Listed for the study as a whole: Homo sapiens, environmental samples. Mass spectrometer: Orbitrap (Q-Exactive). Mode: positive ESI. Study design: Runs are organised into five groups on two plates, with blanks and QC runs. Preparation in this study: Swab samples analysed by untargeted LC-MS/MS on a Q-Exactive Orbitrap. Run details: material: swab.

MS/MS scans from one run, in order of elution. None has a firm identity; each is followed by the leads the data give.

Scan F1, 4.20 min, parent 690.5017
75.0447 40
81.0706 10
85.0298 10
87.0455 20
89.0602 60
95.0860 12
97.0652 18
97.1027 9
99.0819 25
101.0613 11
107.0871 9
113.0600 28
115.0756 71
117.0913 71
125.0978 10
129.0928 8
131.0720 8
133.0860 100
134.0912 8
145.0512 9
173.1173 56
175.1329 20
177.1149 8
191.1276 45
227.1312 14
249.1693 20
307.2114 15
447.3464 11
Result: Main product ions: 117.0913 C6H13O2+, 115.0756 C6H11O2+, 89.0602 C4H9O2+. Likely formula C33H68O13 ([M+NH4]+, ion C33H72NO13+). Estimated probability 0.82.

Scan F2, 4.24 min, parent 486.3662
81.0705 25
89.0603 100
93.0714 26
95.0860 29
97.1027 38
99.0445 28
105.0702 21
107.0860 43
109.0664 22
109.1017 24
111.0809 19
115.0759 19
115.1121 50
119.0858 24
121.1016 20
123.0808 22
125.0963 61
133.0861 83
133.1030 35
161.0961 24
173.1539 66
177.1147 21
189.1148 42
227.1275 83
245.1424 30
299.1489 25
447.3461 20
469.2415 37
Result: Best ion formula, uncertain: C23H52NO9+. This scan alone may not settle the call. Estimated probability 0.81.

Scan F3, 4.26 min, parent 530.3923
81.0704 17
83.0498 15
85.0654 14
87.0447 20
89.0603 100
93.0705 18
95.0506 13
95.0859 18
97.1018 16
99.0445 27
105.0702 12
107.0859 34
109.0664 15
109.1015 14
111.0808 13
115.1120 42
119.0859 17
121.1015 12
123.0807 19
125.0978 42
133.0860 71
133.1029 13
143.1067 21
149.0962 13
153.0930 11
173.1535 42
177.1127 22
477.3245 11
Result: Likely formula C25H52O10 ([M+NH4]+, ion C25H56NO10+). Estimated probability 0.72.

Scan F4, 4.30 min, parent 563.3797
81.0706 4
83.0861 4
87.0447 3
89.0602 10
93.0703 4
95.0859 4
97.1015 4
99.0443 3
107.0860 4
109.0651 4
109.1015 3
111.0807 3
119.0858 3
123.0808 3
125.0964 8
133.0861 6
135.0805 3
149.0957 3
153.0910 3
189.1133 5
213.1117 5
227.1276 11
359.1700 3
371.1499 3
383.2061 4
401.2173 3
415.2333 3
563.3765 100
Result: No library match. Formula candidates: C30H51N4O6+ (score 0.15, explains 92%). Fragments with one fitting formula: 125.0964 C8H13O+, 109.0651 C7H9O+, 107.0860 C8H11+, 97.1015 C7H13+, 95.0859 C7H11+, 93.0703 C7H9+, 89.0602 C4H9O2+, 81.0706 C6H9+. Often a marker: 89.0602 (polyethylene glycol unit); isomers are possible.

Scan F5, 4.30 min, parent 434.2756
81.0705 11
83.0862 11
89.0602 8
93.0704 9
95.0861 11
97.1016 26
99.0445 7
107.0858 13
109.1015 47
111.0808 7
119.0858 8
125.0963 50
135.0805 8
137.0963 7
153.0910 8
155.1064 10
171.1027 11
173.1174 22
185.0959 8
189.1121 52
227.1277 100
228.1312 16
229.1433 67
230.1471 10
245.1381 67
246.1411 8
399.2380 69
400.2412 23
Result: Likely formula C21H36O8 ([M+NH4]+, ion C21H40NO8+). Estimated probability 0.99.

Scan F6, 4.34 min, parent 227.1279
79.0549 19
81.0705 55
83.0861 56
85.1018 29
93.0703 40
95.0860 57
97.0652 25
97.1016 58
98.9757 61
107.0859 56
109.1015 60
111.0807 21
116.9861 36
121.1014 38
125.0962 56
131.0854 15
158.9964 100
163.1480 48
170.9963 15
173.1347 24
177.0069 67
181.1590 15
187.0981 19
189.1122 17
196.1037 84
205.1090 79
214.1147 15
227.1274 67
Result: Likely formula C12H18O4 ([M+H]+, ion C12H19O4+). This scan alone may not settle the call. Estimated probability 0.74.
Candidates for C12H18O4 [M+H]+, with the chance of each: C#CCOC(=O)CCCCCCCC(=O)O (in silico) (8%); bis(prop-2-enyl) hexanedioate, C=CCOC(=O)CCCCC(=O)OCC=C (6%); none of these (86%)

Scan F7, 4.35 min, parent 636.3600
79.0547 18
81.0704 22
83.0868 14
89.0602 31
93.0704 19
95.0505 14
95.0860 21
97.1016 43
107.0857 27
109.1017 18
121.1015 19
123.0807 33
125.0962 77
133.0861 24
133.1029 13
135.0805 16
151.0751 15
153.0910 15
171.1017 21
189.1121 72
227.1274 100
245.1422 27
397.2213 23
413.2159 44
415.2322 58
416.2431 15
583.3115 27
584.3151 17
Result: Assigned ions: 227.1274 C12H19O4+, 125.0962 C8H13O+. Best ion formula, uncertain: C30H54NO13+. Estimated probability 0.86.

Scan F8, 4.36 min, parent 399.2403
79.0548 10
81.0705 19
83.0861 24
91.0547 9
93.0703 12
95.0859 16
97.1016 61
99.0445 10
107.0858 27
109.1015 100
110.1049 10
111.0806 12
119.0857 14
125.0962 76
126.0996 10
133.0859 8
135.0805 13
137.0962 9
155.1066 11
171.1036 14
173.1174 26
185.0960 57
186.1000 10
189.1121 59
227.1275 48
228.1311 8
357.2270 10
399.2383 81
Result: Likely formula C21H34O7 ([M+H]+, ion C21H35O7+). Estimated probability 0.71.

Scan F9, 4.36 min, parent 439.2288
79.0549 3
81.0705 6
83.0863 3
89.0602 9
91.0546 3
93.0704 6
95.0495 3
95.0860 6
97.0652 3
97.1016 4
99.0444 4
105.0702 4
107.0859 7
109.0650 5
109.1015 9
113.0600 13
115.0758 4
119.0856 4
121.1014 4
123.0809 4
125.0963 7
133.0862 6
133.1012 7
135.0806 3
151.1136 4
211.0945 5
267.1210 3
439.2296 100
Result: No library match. No formula scored well. Fragments with one fitting formula: 125.0963 C8H13O+, 113.0600 C6H9O2+, 109.1015 C8H13+, 107.0859 C8H11+, 95.0860 C7H11+, 93.0704 C7H9+, 89.0602 C4H9O2+, 81.0705 C6H9+. Often a marker: 89.0602 (polyethylene glycol unit); isomers are possible.

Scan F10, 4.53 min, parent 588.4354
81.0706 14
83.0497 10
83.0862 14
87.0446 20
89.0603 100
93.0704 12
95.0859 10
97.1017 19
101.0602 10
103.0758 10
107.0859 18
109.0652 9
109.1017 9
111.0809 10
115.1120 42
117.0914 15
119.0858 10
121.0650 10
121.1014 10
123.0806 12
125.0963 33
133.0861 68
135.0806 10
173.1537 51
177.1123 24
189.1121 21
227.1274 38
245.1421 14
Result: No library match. No formula scored well. Fragments with one fitting formula: 125.0963 C8H13O+, 117.0914 C6H13O2+, 115.1120 C7H15O+, 107.0859 C8H11+, 97.1017 C7H13+, 89.0603 C4H9O2+, 87.0446 C4H7O2+, 81.0706 C6H9+. Often a marker: 89.0603 (polyethylene glycol unit); isomers are possible.

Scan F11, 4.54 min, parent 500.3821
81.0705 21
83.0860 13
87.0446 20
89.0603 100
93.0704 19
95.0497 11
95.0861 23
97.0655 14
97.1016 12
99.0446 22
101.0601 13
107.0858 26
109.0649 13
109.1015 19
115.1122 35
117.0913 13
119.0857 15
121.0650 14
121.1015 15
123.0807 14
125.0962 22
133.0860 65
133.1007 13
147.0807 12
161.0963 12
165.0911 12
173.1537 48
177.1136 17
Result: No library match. No formula scored well. Fragments with one fitting formula: 125.0962 C8H13O+, 115.1122 C7H15O+, 107.0858 C8H11+, 99.0446 C5H7O2+, 95.0861 C7H11+, 89.0603 C4H9O2+, 87.0446 C4H7O2+, 81.0705 C6H9+. Often a marker: 89.0603 (polyethylene glycol unit); isomers are possible.

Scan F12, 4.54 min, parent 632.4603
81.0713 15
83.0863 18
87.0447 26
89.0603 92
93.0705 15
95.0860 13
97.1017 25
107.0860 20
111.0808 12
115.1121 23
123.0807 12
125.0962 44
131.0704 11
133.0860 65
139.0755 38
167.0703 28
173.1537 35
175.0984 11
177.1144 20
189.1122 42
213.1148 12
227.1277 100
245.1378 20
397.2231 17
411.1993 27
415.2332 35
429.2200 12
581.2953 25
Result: Likely formula C30H62O12 ([M+NH4]+, ion C30H66NO12+). Class: Organooxygen compounds. This scan alone may not settle the call. Estimated probability 0.87.

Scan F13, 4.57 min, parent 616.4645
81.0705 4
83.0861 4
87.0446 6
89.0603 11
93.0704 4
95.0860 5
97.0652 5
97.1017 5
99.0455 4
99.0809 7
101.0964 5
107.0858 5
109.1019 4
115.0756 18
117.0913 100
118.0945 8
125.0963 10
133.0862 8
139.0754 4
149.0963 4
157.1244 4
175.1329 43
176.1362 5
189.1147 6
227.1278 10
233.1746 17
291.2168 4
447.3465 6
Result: [M+NH4]+ of C30H62O11; best candidate, uncertain: PPG (10), CC(O)COC(C)COC(C)COC(C)COC(C)COC(C)COC(C)COC(C)COC(C)COC(C)CO. Estimated probability 0.67.
Candidates for C30H62O11 [M+NH4]+, with the chance of each: PPG (10), CC(O)COC(C)COC(C)COC(C)COC(C)COC(C)COC(C)COC(C)COC(C)COC(C)CO (67%); CC(O)COC(C)COC(C)COC(C)COC(C)COCC(C)OCC(C)OCC(C)OCC(C)OCC(C)O (7%); none of these (26%)

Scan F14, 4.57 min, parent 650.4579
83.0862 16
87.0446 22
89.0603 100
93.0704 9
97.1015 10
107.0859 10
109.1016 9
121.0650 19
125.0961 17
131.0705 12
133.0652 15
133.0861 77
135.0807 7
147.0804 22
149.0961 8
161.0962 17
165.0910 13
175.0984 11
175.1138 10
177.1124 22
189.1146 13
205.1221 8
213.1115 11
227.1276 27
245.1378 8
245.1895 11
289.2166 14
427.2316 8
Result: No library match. No formula scored well. Fragments with one fitting formula: 131.0705 C6H11O3+, 125.0961 C8H13O+, 121.0650 C8H9O+, 107.0859 C8H11+, 97.1015 C7H13+, 89.0603 C4H9O2+, 87.0446 C4H7O2+, 83.0862 C6H11+. Often a marker: 89.0603 (polyethylene glycol unit); isomers are possible.

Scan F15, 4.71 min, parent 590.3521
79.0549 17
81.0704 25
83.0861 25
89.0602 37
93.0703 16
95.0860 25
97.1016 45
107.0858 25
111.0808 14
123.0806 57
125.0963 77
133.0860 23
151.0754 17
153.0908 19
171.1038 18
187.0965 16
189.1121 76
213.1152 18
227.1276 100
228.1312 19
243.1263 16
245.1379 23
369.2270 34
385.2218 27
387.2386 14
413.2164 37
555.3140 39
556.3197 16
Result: Best ion formula, uncertain: C29H52NO11+. Estimated probability 0.67.

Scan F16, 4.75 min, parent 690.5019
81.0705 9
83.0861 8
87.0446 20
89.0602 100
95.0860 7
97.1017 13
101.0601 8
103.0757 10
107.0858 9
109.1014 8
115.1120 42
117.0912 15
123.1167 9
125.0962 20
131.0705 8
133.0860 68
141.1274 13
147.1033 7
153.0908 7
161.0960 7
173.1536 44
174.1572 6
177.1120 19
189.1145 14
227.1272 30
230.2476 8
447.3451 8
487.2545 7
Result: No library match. No formula scored well. Fragments with one fitting formula: 125.0962 C8H13O+, 123.1167 C9H15+, 117.0912 C6H13O2+, 115.1120 C7H15O+, 103.0757 C5H11O2+, 97.1017 C7H13+, 89.0602 C4H9O2+, 87.0446 C4H7O2+. Often a marker: 89.0602 (polyethylene glycol unit); isomers are possible.

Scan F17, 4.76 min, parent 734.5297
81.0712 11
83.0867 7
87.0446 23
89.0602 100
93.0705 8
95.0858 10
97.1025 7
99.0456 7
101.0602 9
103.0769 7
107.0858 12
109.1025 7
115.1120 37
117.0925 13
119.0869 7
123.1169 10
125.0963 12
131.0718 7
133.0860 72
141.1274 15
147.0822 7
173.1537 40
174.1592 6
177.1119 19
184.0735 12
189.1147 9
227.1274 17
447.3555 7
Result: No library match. Formula candidates: C39H77NO9P+ (score 0.20, explains 86%). Fragments with one fitting formula: 141.1274 C9H17O+, 125.0963 C8H13O+, 123.1169 C9H15+, 115.1120 C7H15O+, 107.0858 C8H11+, 95.0858 C7H11+, 89.0602 C4H9O2+, 87.0446 C4H7O2+. Often a marker: 89.0602 (polyethylene glycol unit); isomers are possible.

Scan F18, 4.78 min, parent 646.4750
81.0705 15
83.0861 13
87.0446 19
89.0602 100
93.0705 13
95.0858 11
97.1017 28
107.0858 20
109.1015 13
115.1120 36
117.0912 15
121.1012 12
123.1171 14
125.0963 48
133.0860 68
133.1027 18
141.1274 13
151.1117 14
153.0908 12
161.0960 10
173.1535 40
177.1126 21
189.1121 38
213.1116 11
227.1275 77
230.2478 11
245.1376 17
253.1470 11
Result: Best ion formula, uncertain: C31H68NO12+. The call may need more than this one scan. Estimated probability 0.56.

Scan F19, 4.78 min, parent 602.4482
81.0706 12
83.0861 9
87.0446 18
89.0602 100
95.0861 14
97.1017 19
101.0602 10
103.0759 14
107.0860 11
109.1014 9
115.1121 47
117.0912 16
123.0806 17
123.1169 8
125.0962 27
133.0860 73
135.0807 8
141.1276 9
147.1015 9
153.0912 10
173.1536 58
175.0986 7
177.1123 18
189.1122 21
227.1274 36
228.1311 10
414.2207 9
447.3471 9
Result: Best ion formula, uncertain: C29H64NO11+. The call may need more than this one scan. Estimated probability 0.62.
